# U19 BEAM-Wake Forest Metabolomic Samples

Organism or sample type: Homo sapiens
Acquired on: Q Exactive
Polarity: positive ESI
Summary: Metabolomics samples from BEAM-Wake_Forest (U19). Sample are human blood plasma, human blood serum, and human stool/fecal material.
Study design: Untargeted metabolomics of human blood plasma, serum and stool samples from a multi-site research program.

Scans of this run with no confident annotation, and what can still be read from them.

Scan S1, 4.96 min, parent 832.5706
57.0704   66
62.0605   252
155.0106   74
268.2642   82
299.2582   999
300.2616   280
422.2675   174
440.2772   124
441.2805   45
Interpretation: Low-mass fragments fit 62.0605 C2H8NO+, 57.0704 C4H9+. Formula: undetermined. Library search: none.

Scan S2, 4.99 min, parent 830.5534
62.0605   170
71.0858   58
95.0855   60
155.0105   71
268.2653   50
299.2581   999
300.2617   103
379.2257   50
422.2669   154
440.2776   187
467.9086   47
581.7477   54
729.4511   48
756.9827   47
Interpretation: Low-mass fragments fit 95.0855 C7H11+, 71.0858 C5H11+, 62.0605 C2H8NO+. Formula: undetermined. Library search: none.

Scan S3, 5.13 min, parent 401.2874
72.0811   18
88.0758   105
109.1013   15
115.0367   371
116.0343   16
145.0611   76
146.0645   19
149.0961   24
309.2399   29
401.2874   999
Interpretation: Tentative composition C20H42NaO6+. Another ion of the same compound would help confirm this. Estimated probability 0.64.
Peak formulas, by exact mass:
  401.2874 C20H42NaO6+ precursor
  309.2399 C17H34NaO3+
  149.0961 C10H13O+
  115.0367 C3H8NaO3+
  109.1013 C8H13+

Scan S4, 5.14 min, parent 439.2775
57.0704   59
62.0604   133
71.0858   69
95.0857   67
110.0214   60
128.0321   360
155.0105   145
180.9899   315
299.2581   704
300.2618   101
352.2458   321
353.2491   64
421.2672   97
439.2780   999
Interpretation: Tentative composition C21H40N2NaO6+. Estimated probability 0.73.
Peak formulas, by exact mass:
  439.2780 C21H40N2NaO6+ precursor
  421.2672 C21H38N2NaO5+
  352.2458 C18H35NNaO4+
  299.2581 C18H35O3+
  128.0321 C3H7NNaO3+
  110.0214 C3H5NNaO2+
  95.0857 C7H11+
  71.0858 C5H11+
  62.0604 C2H8NO+
  57.0704 C4H9+

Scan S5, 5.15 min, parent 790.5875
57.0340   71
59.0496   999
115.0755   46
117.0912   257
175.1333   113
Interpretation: Likely CC(O)COC(C)COC(C)COC(C)COC(C)COC(C)COC(C)COC(C)COC(C)COC(C)COC(C)COC(C)COC(C)CO (C39H80O14, [M+NH4]+). Estimated probability 0.77.
Candidates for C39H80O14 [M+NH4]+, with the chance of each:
  CC(O)COC(C)COC(C)COC(C)COC(C)COC(C)COC(C)COC(C)COC(C)COC(C)COC(C)COC(C)COC(C)CO 77%
  not listed 23%
Peak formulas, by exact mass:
  175.1333 C9H19O3+
  117.0912 C6H13O2+
  115.0755 C6H11O2+
  59.0496 C3H7O+
  57.0340 C3H5O+

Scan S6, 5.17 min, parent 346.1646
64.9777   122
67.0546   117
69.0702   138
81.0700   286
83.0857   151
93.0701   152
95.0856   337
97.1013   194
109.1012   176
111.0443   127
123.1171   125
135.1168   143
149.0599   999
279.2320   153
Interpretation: Tentative composition C19H24NO5+. Estimated probability 0.59.
Peak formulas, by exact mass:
  149.0599 C9H9O2+
  135.1168 C10H15+
  123.1171 C9H15+
  111.0443 C6H7O2+
  109.1012 C8H13+
  97.1013 C7H13+
  95.0856 C7H11+
  93.0701 C7H9+
  83.0857 C6H11+
  81.0700 C6H9+
  69.0702 C5H9+
  67.0546 C5H7+

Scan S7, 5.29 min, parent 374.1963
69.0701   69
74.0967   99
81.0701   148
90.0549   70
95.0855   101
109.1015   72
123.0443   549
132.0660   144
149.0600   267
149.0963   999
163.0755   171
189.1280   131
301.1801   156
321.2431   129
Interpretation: C21H28NO5+; most likely C21H24O5 as [M+NH4]+. No structure assigned. Estimated probability 0.87.
Peak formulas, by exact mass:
  301.1801 C19H25O3+
  189.1280 C13H17O+
  163.0755 C10H11O2+
  149.0963 C10H13O+
  149.0600 C9H9O2+
  123.0443 C7H7O2+
  109.1015 C8H13+
  95.0855 C7H11+
  81.0701 C6H9+
  69.0701 C5H9+

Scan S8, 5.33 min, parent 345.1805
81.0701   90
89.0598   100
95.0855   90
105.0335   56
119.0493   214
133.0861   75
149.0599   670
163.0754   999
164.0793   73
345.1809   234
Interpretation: Tentatively butyl 3-dibutoxyphosphorylpropanoate, CCCCOC(=O)CCP(=O)(OCCCC)OCCCC (C15H31O5P, [M+Na]+). Another ion of the same compound would help confirm this. Estimated probability 0.67.
Peak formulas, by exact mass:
  345.1809 C15H31NaO5P+ precursor
  163.0754 C10H11O2+
  149.0599 C9H9O2+
  119.0493 C8H7O+
  105.0335 C7H5O+
  95.0855 C7H11+
  89.0598 C4H9O2+
  81.0701 C6H9+

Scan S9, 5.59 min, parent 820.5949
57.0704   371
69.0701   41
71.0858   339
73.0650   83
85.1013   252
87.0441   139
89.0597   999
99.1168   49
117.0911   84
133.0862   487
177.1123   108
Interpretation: Low-mass fragments fit 133.0862 C6H13O3+, 117.0911 C6H13O2+, 89.0597 C4H9O2+, 87.0441 C4H7O2+, 85.1013 C6H13+, 73.0650 C4H9O+, 71.0858 C5H11+, 57.0704 C4H9+. Possible markers: 133.0862 (polyethylene glycol unit), 89.0597 (polyethylene glycol unit). Formula: undetermined. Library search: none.

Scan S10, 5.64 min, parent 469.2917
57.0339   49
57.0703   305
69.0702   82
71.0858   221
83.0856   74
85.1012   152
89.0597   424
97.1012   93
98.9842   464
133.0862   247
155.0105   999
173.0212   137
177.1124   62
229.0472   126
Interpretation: Tentatively the lipid LPG O-16:1 (C22H45O8P, [M+H]+). Estimated probability 0.58.
Peak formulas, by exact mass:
  229.0472 C6H14O7P+
  177.1124 C8H17O4+
  173.0212 C3H10O6P+
  155.0105 C3H8O5P+
  133.0862 C6H13O3+
  98.9842 H4O4P+
  97.1012 C7H13+
  89.0597 C4H9O2+
  85.1012 C6H13+
  83.0856 C6H11+
  71.0858 C5H11+
  69.0702 C5H9+
  57.0703 C4H9+
  57.0339 C3H5O+

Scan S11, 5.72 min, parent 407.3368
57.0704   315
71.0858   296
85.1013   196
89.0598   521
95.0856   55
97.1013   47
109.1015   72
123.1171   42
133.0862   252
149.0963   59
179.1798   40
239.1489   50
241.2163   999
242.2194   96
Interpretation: Ion formula C22H47O6+; adduct and structure open. Class: Organooxygen compounds. Estimated probability 0.95.
Peak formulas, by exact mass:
  239.1489 C10H23O6+
  179.1798 C13H23+
  149.0963 C10H13O+
  123.1171 C9H15+
  109.1015 C8H13+
  97.1013 C7H13+
  95.0856 C7H11+
  85.1013 C6H13+
  71.0858 C5H11+
  57.0704 C4H9+

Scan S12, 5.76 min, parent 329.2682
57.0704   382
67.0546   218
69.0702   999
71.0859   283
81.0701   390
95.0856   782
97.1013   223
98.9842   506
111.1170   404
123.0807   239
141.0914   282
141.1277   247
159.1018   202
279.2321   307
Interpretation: C19H37O4+; most likely C19H36O4 as [M+H]+. No structure assigned. Estimated probability 0.75.
Peak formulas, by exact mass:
  279.2321 C18H31O2+
  159.1018 C8H15O3+
  141.1277 C9H17O+
  141.0914 C8H13O2+
  123.0807 C8H11O+
  111.1170 C8H15+
  97.1013 C7H13+
  95.0856 C7H11+
  81.0701 C6H9+
  71.0859 C5H11+
  69.0702 C5H9+
  67.0546 C5H7+
  57.0704 C4H9+

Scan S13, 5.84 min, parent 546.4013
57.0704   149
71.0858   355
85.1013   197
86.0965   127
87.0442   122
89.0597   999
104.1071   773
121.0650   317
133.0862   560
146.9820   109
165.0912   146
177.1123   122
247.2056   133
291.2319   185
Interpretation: Tentative composition C29H56NO8+. Estimated probability 0.76.
Peak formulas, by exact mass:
  291.2319 C19H31O2+
  247.2056 C17H27O+
  165.0912 C10H13O2+
  121.0650 C8H9O+
  87.0442 C4H7O2+
  85.1013 C6H13+
  71.0858 C5H11+
  57.0704 C4H9+

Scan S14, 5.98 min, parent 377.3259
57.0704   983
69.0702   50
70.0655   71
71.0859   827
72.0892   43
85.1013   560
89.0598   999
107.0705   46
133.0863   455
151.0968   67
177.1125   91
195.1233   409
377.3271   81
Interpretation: Tentatively 2-[2-[2-(2-tridecoxyethoxy)ethoxy]ethoxy]ethanol, CCCCCCCCCCCCCOCCOCCOCCOCCO or a related isomer (C21H44O5, [M+H]+). Estimated probability 0.58.
Candidates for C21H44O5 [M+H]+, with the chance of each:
  2-[2-[2-(2-tridecoxyethoxy)ethoxy]ethoxy]ethanol, CCCCCCCCCCCCCOCCOCCOCCOCCO 58%
  not listed 42%
Peak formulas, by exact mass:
  377.3271 C21H45O5+ precursor
  195.1233 C8H19O5+
  151.0968 C6H15O4+
  107.0705 C4H11O3+
  85.1013 C6H13+
  71.0859 C5H11+
  69.0702 C5H9+
  57.0704 C4H9+

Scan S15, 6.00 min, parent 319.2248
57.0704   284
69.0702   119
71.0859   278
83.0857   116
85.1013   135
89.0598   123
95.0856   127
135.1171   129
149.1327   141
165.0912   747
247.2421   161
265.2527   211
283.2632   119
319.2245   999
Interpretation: Tentative composition C18H32NaO3+. This scan alone may not settle the call. Estimated probability 0.72.
Peak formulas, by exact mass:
  319.2245 C18H32NaO3+ precursor
  165.0912 C10H13O2+
  149.1327 C11H17+
  135.1171 C10H15+
  95.0856 C7H11+
  85.1013 C6H13+
  83.0857 C6H11+
  71.0859 C5H11+
  69.0702 C5H9+
  57.0704 C4H9+

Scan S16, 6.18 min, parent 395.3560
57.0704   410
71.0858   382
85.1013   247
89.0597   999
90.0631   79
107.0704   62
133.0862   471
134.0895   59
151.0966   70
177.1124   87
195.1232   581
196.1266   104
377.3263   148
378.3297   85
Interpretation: C21H48NO5+; most likely C21H44O5 as [M+NH4]+. No structure assigned. The selected precursor is its M+1 isotope peak. Estimated probability 0.91.

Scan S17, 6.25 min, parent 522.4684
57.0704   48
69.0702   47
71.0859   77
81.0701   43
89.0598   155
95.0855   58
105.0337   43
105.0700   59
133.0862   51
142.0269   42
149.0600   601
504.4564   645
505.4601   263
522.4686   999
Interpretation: Low-mass fragments fit 133.0862 C6H13O3+, 105.0700 C8H9+, 95.0855 C7H11+, 89.0598 C4H9O2+, 81.0701 C6H9+, 71.0859 C5H11+, 69.0702 C5H9+, 57.0704 C4H9+. Possible markers: 89.0598 (polyethylene glycol unit). Formula: undetermined. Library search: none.

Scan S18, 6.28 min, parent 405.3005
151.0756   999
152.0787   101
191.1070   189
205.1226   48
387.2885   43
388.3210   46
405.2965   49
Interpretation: Tentatively 11'-Carboxy-gamma-chromanol, Cc1c(O)cc2c(c1C)OC(C)(CCCC(C)CCCC(C)CCC(=O)O)CC2 or a related isomer (C25H40O4, [M+H]+). Class: Prenol lipids. Estimated probability 0.69.
Candidates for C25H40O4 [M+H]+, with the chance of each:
  11'-Carboxy-gamma-chromanol, Cc1c(O)cc2c(c1C)OC(C)(CCCC(C)CCCC(C)CCC(=O)O)CC2 69%
  not listed 31%
Peak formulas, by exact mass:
  405.2965 C25H41O4+ precursor
  205.1226 C13H17O2+
  191.1070 C12H15O2+
  151.0756 C9H11O2+

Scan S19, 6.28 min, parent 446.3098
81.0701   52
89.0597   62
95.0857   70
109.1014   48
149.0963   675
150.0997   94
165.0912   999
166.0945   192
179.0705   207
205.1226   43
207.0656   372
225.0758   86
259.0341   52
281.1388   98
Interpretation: Tentative composition C23H44NO7+. This scan alone may not settle the call. Estimated probability 0.56.
Peak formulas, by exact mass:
  225.0758 C11H13O5+
  207.0656 C11H11O4+
  205.1226 C13H17O2+
  179.0705 C10H11O3+
  165.0912 C10H13O2+
  149.0963 C10H13O+
  109.1014 C8H13+
  95.0857 C7H11+
  89.0597 C4H9O2+
  81.0701 C6H9+

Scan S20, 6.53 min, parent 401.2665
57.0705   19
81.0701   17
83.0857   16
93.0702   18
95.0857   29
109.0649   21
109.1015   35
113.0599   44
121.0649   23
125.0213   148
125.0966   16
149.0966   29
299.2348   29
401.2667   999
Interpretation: Tentative composition C23H38NaO4+. Estimated probability 0.82.
Peak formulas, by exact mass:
  401.2667 C23H38NaO4+ precursor
  299.2348 C19H32NaO+
  149.0966 C10H13O+
  125.0966 C8H13O+
  125.0213 C4H6NaO3+
  121.0649 C8H9O+
  113.0599 C6H9O2+
  109.1015 C8H13+
  109.0649 C7H9O+
  95.0857 C7H11+
  93.0702 C7H9+
  83.0857 C6H11+
  81.0701 C6H9+
  57.0705 C4H9+

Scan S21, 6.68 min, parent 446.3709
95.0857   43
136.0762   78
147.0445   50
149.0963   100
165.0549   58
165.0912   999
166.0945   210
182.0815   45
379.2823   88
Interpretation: C29H49O3+; most likely C29H48O3 as [M+H]+. No structure assigned. Class: Prenol lipids. The selected precursor is its M+1 isotope peak. Estimated probability 0.83.

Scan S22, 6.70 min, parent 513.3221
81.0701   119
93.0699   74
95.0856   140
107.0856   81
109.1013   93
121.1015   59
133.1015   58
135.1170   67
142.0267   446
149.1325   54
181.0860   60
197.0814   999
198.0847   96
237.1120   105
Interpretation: Tentative composition C31H45O6+. This scan alone may not settle the call. Estimated probability 0.73.
Peak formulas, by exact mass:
  237.1120 C13H17O4+
  197.0814 C10H13O4+
  181.0860 C10H13O3+
  149.1325 C11H17+
  142.0267 C6H6O4+•
  135.1170 C10H15+
  133.1015 C10H13+
  121.1015 C9H13+
  109.1013 C8H13+
  107.0856 C8H11+
  95.0856 C7H11+
  93.0699 C7H9+
  81.0701 C6H9+

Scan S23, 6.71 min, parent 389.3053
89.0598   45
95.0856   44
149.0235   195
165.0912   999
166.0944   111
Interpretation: C25H41O3+; most likely C25H40O3 as [M+H]+. No structure assigned. Estimated probability 0.89.
Candidates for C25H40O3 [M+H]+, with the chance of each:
  CC(=O)C(C)CCCC(C)CCCC1(C)CCc2c(C)c(O)c(C)c(C)c2O1 45%
  CCCCCCCCCCC1(C)CCc2c(C)c(OC(C)=O)c(C)c(C)c2O1 4%
  Cc1c(C)c2c(c(C)c1O)CCC(C)(CCCC(C)CCCC(C)CC=O)O2 (in silico) 3%
  not listed 48%
Peak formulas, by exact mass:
  165.0912 C10H13O2+
  149.0235 C8H5O3+
  95.0856 C7H11+

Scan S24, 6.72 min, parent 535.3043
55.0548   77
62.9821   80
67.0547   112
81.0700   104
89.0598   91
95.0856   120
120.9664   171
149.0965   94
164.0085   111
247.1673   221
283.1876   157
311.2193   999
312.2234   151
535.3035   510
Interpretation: Tentative composition C31H44NaO6+. Another ion of the same compound would help confirm this. Estimated probability 0.63.
Peak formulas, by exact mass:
  535.3035 C31H44NaO6+ precursor
  311.2193 C16H32NaO4+
  283.1876 C14H28NaO4+
  247.1673 C14H24NaO2+
  164.0085 C6H5NaO4+•
  149.0965 C10H13O+
  95.0856 C7H11+
  81.0700 C6H9+
  67.0547 C5H7+
  55.0548 C4H7+

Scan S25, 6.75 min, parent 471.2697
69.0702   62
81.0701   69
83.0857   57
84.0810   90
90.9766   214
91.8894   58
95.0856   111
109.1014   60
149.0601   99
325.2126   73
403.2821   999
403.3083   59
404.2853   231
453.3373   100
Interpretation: Low-mass fragments fit 109.1014 C8H13+, 95.0856 C7H11+, 84.0810 C5H10N+, 83.0857 C6H11+, 81.0701 C6H9+, 69.0702 C5H9+. Formula: undetermined. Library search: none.

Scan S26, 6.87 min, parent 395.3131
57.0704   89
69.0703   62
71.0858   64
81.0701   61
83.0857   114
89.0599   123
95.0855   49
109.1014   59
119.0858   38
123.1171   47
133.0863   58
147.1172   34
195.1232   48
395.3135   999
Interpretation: Low-mass fragments fit 147.1172 C11H15+, 133.0863 C6H13O3+, 123.1171 C9H15+, 119.0858 C9H11+, 109.1014 C8H13+, 95.0855 C7H11+, 89.0599 C4H9O2+, 83.0857 C6H11+, 81.0701 C6H9+, 71.0858 C5H11+, 69.0703 C5H9+, 57.0704 C4H9+. Possible markers: 133.0863 (polyethylene glycol unit), 89.0599 (polyethylene glycol unit). Formula: undetermined. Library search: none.

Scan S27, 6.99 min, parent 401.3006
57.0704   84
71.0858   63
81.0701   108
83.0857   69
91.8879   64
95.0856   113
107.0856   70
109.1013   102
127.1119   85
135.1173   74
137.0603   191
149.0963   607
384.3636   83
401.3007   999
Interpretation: Low-mass fragments fit 149.0963 C10H13O+, 137.0603 C8H9O2+, 135.1173 C10H15+, 127.1119 C8H15O+, 109.1013 C8H13+, 107.0856 C8H11+, 95.0856 C7H11+, 83.0857 C6H11+, 81.0701 C6H9+, 71.0858 C5H11+, 57.0704 C4H9+. Ranked ion formulas (unconfirmed): C21H41N2O5+, score 0.49. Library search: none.

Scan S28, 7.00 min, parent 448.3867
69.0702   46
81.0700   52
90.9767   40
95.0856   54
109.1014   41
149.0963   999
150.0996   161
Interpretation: Low-mass fragments fit 149.0963 C10H13O+, 95.0856 C7H11+, 81.0700 C6H9+. Formula: undetermined. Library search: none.

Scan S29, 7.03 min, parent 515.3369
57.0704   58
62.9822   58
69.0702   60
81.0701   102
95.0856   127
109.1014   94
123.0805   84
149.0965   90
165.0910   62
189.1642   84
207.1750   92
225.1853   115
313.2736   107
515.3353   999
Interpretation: Tentative composition C31H47O6+. Estimated probability 0.83.
Peak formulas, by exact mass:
  515.3353 C31H47O6+ precursor
  313.2736 C19H37O3+
  225.1853 C14H25O2+
  207.1750 C14H23O+
  189.1642 C14H21+
  165.0910 C10H13O2+
  149.0965 C10H13O+
  123.0805 C8H11O+
  109.1014 C8H13+
  95.0856 C7H11+
  81.0701 C6H9+
  69.0702 C5H9+
  57.0704 C4H9+
